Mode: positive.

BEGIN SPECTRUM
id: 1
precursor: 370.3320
85.099|61
86.095|1000 (C5H12N+)
95.087|87
119.087|71
131.827|94
132.102|707 (C6H14NO2+)
134.102|64
135.045|69
135.115|69 (C10H15+)
138.984|59
144.954|64
148.032|66
148.993|82
239.237|59
283.259|43
284.263|51
324.324|82 (C21H42NO+ (loss of CH2O2))
352.321|43
355.088|46
356.069|41
367.701|64
370.331|271 (C22H44NO3+ (precursor))
END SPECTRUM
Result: Ion formula C22H44NO3+; adduct and structure open. This scan alone may not settle the call. Elutes at 7.5 min.

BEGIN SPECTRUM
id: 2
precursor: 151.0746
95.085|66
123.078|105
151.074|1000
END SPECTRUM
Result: C9H11O2+; most likely C9H10O2 as [M+H]+. No structure assigned. Elutes at 7.8 min.

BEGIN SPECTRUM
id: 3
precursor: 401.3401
81.066|18
89.059|28
95.084|18
97.100|20
120.079|76
125.135|33
137.059|1000 (C8H9O2+)
138.063|41
139.149|23
141.162|15
149.096|16
151.076|84
152.084|20
153.166|19
155.071|20
163.075|90 (C10H11O2+)
165.088|17
166.088|80
167.087|15
177.091|244 (C11H13O2+)
191.104|173
192.103|18
193.128|19
199.166|19
204.119|23
206.119|16
263.277|17
275.196|49
277.215|26
283.176|21
283.264|472
284.267|38
319.258|19
398.837|18
399.337|20
401.345|121
END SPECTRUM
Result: C27H45O2+; most likely C27H44O2 as [M+H]+. No structure assigned. This scan alone may not settle the call. Elutes at 7.5 min.
Chance of each structure for C27H44O2 [M+H]+: 2,8-dimethyl-2-(4,8,12-trimethyltridecyl)chromen-6-ol, Cc1cc(O)cc2c1OC(C)(CCCC(C)CCCC(C)CCCC(C)C)C=C2, p=11%; CC(=CCCC1(C)CCc2cc(O)cc(C)c2O1)CCCC(C)CCCC(C)C, p=9%; CC(=CCCC(C)CCCC1(C)CCc2cc(O)cc(C)c2O1)CCCC(C)C, p=9%; something else, p=71%

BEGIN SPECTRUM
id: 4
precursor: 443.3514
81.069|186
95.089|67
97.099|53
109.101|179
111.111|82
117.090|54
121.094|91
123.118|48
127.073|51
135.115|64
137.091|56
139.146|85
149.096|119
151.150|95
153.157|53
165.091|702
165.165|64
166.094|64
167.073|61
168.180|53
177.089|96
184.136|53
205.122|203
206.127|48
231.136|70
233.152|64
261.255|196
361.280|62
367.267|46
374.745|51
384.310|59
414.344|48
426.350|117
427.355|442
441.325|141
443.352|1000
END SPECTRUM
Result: Tentative formulas, best first: C29H47O3+ (score 0.75, explains 60%). Assuming C29H47O3+: fragment formulas: 261.255 C19H33+, 233.152 C15H21O2+, 231.136 C15H19O2+, 205.122 C13H17O2+, 177.089 C11H13O2+, 165.091 C10H13O2+, 149.096 C10H13O+, 135.115 C10H15+, 117.090 C6H13O2+, 109.101 C8H13+, 81.069 C6H9+. Elutes at 7.7 min.

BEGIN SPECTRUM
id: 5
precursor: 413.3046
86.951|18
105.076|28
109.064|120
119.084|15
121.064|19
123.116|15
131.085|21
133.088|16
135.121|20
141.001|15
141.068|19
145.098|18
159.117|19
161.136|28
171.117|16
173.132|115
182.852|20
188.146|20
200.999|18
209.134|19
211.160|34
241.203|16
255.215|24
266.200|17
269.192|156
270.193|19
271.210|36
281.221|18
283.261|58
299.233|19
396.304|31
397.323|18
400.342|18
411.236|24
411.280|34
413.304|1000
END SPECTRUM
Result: Ion formula C27H41O3+; adduct and structure open. Elutes at 7.6 min.

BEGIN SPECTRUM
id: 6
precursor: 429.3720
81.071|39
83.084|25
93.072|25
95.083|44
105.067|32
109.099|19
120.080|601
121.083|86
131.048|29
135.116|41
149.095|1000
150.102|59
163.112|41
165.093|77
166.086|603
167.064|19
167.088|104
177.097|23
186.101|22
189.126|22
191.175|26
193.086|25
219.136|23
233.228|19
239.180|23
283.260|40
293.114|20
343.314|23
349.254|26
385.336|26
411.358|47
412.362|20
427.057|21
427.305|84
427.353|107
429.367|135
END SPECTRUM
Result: Small ions: 166.086 C9H12NO2+, 150.102 C8H12N3+, 120.080 C8H10N+. Elutes at 7.7 min.

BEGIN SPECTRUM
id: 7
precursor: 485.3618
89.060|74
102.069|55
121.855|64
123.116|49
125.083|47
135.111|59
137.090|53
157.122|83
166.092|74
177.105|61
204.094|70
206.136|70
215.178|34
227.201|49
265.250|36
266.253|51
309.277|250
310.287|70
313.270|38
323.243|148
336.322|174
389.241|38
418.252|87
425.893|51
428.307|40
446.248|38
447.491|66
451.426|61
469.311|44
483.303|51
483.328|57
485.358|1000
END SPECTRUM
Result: Ion formula C29H50NaO4+; adduct and structure open. This ion alone may not settle the call. Elutes at 7.4 min.

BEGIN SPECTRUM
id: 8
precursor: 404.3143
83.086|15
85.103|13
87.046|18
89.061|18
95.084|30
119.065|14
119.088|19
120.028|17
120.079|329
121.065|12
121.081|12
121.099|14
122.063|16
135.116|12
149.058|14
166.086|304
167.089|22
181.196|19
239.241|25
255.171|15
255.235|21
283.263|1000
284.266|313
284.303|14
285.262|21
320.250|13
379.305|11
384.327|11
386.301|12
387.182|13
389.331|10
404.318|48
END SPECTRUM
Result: Ion formula C25H42NO3+; adduct and structure open. This scan alone may not settle the call. Elutes at 7.5 min.

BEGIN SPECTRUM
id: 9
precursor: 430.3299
79.053|19
97.103|23
105.042|15
107.082|23
109.098|15
120.080|809 (C8H10N+)
121.083|65
121.100|40 (C9H13+)
123.114|18
131.047|33
149.062|27
149.094|700 (C10H13O+)
149.125|37
150.100|108
151.100|16
153.061|35
165.095|48
166.049|26
166.086|1000 (C9H12NO2+)
167.089|127
187.093|15
189.127|28
191.107|16
265.259|16
266.233|16
283.262|469 (C18H35O2+)
284.263|37
310.275|16
337.687|24
341.270|17
355.274|22
411.357|40
412.331|26
428.302|33
428.363|44
430.329|218 (C27H44NO3+ (precursor))
END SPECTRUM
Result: Ion formula C27H44NO3+; adduct and structure open. This scan alone may not settle the call. Elutes at 7.6 min.

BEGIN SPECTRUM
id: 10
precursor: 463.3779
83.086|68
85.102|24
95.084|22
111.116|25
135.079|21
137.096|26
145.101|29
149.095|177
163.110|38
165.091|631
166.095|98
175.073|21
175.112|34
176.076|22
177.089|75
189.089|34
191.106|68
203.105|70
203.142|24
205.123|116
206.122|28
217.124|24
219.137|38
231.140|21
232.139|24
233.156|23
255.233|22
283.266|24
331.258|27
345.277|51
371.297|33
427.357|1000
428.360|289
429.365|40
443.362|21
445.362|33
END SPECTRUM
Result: Ion formula C29H51O4+; adduct and structure open. This scan alone may not settle the call. Elutes at 7.4 min.

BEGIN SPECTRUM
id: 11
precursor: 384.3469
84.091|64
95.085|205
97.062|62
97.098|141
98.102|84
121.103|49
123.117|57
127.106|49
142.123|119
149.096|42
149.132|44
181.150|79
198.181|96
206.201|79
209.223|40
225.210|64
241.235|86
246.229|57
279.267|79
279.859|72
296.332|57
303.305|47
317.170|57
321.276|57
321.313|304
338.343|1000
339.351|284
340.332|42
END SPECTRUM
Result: Ion formula C23H46NO3+; adduct and structure open. Elutes at 7.7 min.

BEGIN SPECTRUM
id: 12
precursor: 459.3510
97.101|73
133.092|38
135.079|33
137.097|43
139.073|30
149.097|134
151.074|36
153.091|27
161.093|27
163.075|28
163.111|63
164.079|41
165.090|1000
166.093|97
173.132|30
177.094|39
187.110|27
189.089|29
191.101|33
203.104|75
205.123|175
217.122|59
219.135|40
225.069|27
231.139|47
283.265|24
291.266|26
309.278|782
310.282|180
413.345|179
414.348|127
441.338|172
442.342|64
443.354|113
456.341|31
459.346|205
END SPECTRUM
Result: Neutral losses: H2O to 441.338. Small ions: 163.111 C11H15O+. Tentative formulas, best first: C26H51O4S+ (score 0.41, explains 46%). Elutes at 7.7 min.

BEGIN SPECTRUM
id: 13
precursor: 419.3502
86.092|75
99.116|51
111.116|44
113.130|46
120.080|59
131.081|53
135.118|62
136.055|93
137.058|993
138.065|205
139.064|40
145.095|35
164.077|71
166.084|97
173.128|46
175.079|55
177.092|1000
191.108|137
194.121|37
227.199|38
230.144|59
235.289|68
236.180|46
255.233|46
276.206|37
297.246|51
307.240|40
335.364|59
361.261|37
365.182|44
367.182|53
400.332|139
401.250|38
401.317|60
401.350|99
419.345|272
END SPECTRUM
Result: Ion formula probably C27H47O3+. This scan alone may not settle the call. Elutes at 7.7 min.

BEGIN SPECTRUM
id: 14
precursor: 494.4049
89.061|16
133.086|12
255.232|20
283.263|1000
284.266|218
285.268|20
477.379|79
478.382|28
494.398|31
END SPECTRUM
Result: Ion formula C26H56NO7+; adduct and structure open. Some main peaks are unassigned, so the spectrum may be mixed. Elutes at 7.5 min.

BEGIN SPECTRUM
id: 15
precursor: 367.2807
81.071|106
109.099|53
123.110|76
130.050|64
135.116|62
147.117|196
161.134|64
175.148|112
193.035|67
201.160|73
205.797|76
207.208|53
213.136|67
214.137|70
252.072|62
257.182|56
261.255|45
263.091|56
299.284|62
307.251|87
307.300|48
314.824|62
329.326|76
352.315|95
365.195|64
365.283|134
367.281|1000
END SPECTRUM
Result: Ion formula probably C20H40NaO4+. This scan alone may not settle the call. Elutes at 7.7 min.

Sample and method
Organism: Homo sapiens
Acquired on: maXis
Study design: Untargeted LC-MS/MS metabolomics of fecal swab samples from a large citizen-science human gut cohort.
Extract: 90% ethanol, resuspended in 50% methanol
Material: feces
Clinical group: unhealthy (not otherwise specified)
Data set: AmericanGut3K dataset
